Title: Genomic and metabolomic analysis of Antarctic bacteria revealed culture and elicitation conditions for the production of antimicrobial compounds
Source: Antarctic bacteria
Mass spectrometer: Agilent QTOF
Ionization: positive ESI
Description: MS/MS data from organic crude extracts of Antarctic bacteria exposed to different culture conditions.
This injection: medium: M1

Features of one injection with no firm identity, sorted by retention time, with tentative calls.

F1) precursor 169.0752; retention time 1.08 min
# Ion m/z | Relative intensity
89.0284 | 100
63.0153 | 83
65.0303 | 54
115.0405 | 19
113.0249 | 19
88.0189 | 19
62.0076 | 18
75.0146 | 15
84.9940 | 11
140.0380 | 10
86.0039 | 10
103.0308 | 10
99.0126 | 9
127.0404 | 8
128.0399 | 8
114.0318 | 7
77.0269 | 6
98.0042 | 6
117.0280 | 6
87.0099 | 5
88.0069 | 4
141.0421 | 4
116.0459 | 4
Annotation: Composition C11H9N2+; not identified further. This scan alone may not settle the call. Some main peaks are unassigned, so the spectrum may be mixed.

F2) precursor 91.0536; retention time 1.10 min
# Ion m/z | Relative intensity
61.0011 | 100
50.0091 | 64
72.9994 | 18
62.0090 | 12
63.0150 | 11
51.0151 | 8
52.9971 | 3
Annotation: Composition C7H7+; not identified further. This scan alone may not settle the call. Some main peaks are unassigned, so the spectrum may be mixed.

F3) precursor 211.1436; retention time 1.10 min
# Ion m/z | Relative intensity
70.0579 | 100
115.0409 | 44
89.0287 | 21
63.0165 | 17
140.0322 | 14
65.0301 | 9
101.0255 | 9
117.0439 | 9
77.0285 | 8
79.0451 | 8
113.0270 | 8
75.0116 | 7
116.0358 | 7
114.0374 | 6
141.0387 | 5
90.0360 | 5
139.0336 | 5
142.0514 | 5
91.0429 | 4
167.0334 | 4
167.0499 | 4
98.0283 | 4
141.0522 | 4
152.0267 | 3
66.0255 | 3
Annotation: Best ion formula, uncertain: C11H19N2O2+. This scan alone may not settle the call. Some main peaks are unassigned, so the spectrum may be mixed.

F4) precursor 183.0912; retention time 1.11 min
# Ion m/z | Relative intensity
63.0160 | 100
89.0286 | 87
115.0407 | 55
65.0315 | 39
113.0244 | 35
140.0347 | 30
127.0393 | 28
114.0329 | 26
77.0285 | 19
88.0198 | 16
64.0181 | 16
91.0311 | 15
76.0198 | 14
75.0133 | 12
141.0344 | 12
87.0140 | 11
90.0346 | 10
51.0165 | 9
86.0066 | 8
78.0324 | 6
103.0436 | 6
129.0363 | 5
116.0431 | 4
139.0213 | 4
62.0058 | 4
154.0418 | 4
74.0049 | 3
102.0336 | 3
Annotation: Best ion formula, uncertain: C12H11N2+. This scan alone may not settle the call. Some main peaks are unassigned, so the spectrum may be mixed.

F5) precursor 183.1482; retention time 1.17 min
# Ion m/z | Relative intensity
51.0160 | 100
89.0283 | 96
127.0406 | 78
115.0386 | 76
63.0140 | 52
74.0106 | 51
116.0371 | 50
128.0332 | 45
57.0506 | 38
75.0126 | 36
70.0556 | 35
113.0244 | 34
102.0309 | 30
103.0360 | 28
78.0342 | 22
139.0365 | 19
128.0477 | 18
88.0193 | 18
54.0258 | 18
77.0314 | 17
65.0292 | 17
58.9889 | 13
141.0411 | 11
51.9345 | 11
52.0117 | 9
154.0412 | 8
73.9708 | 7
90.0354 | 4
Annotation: Best ion formula, uncertain: C10H19N2O+. This scan alone may not settle the call. Some main peaks are unassigned, so the spectrum may be mixed.

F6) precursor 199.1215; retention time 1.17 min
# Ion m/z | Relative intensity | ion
77.0380 | 100 | C6H5+
104.0497 | 50 | C7H6N+ (C6H9N lost)
91.0531 | 44 | C7H7+
89.0390 | 37 | C7H5+
90.0459 | 37 | 
65.0371 | 36 | C5H5+
63.0220 | 34 | C5H3+
78.0420 | 24 | 
115.0522 | 22 | 
103.0513 | 20 | 
117.0555 | 17 | 
54.0329 | 12 | C3H4N+
130.0661 | 11 | C9H8N+ (C4H7N lost)
114.0450 | 10 | 
154.0683 | 10 | 
51.0226 | 10 | C4H3+
102.0476 | 9 | 
90.0191 | 9 | 
66.0074 | 8 | 
81.0427 | 8 | 
92.0567 | 7 | 
55.0537 | 7 | C4H7+
76.0301 | 6 | 
87.0201 | 5 | 
144.0670 | 5 | 
52.0175 | 5 | C3H2N+
91.0156 | 5 | 
158.0797 | 5 | 
Annotation: Likely formula C13H14N2 ([M+H]+, ion C13H15N2+).

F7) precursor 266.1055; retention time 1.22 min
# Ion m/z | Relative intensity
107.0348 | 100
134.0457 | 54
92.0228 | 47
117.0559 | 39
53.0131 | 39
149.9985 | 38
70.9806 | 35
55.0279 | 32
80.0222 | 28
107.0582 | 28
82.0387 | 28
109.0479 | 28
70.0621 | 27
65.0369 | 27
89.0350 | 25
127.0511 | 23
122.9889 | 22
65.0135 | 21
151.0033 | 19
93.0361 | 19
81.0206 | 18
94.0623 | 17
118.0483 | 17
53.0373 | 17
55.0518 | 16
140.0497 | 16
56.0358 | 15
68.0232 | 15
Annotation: Fragments with one fitting formula: 118.0483 C4H8NO3+, 109.0479 C3H9O4+, 55.0279 C2H3N2+, 53.0131 C2HN2+.

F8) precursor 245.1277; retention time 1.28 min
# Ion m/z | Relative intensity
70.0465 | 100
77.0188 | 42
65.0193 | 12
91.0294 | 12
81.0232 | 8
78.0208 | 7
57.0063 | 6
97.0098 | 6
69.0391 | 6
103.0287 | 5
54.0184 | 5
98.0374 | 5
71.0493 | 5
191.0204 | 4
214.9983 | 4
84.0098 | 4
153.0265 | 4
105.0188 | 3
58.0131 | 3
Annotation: Best ion formula, uncertain: C14H17N2O2+. This scan alone may not settle the call. Some main peaks are unassigned, so the spectrum may be mixed.

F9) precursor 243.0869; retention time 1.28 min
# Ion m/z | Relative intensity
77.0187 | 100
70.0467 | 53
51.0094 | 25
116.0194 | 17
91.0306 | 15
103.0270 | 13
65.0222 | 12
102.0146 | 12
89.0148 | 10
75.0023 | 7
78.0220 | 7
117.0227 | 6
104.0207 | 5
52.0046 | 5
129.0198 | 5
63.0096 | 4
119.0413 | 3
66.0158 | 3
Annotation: Composition C12H11N4O2+; not identified further. This scan alone may not settle the call. Some main peaks are unassigned, so the spectrum may be mixed.

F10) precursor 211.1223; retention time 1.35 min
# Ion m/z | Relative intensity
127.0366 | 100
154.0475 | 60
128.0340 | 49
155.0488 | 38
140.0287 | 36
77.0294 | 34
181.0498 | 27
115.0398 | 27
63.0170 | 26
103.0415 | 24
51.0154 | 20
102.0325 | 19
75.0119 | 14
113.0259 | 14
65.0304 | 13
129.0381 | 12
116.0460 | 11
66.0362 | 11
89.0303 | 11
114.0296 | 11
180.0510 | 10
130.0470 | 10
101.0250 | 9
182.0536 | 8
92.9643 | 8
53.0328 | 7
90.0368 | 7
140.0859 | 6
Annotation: Best ion formula, uncertain: C14H15N2+. This scan alone may not settle the call. Some main peaks are unassigned, so the spectrum may be mixed.

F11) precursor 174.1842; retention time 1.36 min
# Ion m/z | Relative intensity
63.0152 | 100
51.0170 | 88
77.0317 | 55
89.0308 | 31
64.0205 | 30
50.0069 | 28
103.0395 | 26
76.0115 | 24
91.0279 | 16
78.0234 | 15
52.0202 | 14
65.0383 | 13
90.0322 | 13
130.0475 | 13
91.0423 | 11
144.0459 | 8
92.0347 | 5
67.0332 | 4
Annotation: Best ion formula, uncertain: C10H24NO+. This scan alone may not settle the call. Some main peaks are unassigned, so the spectrum may be mixed.

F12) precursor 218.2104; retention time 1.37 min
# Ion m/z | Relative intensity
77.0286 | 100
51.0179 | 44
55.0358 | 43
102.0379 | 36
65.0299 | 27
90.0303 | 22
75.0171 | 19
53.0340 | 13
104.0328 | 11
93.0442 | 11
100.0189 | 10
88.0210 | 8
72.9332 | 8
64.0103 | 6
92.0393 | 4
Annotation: Best ion formula, uncertain: C12H28NO2+. This scan alone may not settle the call. Some main peaks are unassigned, so the spectrum may be mixed.

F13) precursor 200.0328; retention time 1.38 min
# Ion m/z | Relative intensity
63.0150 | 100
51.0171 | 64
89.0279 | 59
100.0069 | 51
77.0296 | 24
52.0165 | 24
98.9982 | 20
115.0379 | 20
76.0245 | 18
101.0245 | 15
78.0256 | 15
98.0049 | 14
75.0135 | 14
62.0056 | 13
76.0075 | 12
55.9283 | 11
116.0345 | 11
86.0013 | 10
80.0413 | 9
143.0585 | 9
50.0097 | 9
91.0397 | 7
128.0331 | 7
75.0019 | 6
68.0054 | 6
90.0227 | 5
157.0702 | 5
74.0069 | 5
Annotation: Best ion formula, uncertain: C11H6NO3+. This scan alone may not settle the call. Some main peaks are unassigned, so the spectrum may be mixed.

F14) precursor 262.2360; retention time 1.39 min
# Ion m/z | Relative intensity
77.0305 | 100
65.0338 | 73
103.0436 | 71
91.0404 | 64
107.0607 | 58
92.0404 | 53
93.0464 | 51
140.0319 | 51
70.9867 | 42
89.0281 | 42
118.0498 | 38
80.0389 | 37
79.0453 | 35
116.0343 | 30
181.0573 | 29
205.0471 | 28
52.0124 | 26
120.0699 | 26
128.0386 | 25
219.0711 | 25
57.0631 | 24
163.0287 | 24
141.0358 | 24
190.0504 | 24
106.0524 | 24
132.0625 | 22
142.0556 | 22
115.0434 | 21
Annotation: Best ion formula, uncertain: C14H32NO3+. This scan alone may not settle the call. Some main peaks are unassigned, so the spectrum may be mixed.

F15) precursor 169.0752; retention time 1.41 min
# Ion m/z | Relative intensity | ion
63.0220 | 100 | C5H3+
89.0372 | 80 | C7H5+ (C4H4N2 lost)
65.0376 | 57 | C5H5+
115.0527 | 44 | C9H7+ (C2H2N2 lost)
114.0442 | 38 | 
51.0221 | 35 | C4H3+
87.0210 | 35 | 
113.0379 | 33 | C9H5+ (C2H4N2 lost)
88.0310 | 25 | 
140.0500 | 21 | C10H6N+ (CH3N lost)
75.0224 | 21 | 
74.0133 | 20 | 
64.0275 | 19 | 
86.0147 | 13 | 
90.0435 | 12 | 
116.0519 | 11 | 
91.0393 | 10 | 
76.0338 | 9 | 
67.0418 | 9 | 
78.0429 | 9 | 
62.0163 | 8 | 
61.0071 | 8 | 
52.0232 | 7 | 
55.0151 | 7 | 
100.0261 | 7 | 
102.0445 | 6 | 
141.0539 | 6 | 
52.0324 | 6 | 
Annotation: Tentatively Norharman, c1ccc2c(c1)[nH]c1cnccc12 (C11H8N2, [M+H]+).
Ranked candidates for C11H8N2 [M+H]+: 53% Norharman, c1ccc2c(c1)[nH]c1cnccc12 | 4% C1=Cc2c[nH]c3cccc(c23)C=N1 | 43% something else

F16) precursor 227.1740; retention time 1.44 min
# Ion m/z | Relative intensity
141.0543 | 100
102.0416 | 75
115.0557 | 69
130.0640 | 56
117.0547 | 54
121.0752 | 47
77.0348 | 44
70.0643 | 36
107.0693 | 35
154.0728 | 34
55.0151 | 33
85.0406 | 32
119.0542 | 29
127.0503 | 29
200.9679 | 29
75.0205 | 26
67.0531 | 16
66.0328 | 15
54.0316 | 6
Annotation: Best ion formula, uncertain: C12H23N2O2+. This scan alone may not settle the call. Some main peaks are unassigned, so the spectrum may be mixed.

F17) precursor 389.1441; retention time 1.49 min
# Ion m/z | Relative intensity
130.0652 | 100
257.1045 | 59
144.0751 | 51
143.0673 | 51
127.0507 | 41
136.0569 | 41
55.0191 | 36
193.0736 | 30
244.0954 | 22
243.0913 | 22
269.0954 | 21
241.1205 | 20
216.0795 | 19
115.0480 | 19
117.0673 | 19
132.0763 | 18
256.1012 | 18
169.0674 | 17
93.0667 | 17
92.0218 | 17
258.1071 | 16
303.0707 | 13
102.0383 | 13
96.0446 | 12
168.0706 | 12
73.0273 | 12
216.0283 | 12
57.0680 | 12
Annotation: Losses from the precursor: C5H8O4 to 257.1045. Fragments with one fitting formula: 144.0751 C5H10N3O2+, 130.0652 C9H8N+, 73.0273 C3H5O2+, 55.0191 C3H3O+. Often a marker: 130.0652 (indole methylene); isomers are possible.

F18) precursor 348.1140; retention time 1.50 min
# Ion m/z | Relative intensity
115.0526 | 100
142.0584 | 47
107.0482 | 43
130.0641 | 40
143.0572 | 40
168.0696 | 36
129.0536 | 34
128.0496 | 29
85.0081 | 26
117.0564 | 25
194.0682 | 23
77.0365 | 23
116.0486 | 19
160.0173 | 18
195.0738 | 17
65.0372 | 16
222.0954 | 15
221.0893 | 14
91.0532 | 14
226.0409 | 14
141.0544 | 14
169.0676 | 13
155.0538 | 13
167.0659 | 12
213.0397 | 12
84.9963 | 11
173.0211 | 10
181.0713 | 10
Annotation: Fragments with one fitting formula: 128.0496 C9H6N+.

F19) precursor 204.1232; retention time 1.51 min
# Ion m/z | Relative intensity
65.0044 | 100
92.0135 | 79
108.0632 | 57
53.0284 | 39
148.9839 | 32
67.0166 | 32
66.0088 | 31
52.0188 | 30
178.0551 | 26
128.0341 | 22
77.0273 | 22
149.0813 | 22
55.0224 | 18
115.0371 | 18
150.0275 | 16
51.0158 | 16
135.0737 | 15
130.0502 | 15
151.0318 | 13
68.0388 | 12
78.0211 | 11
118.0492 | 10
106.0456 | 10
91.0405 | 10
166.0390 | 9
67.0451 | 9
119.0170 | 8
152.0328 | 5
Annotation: Best ion formula, uncertain: C10H14N5+. This scan alone may not settle the call. Some main peaks are unassigned, so the spectrum may be mixed.
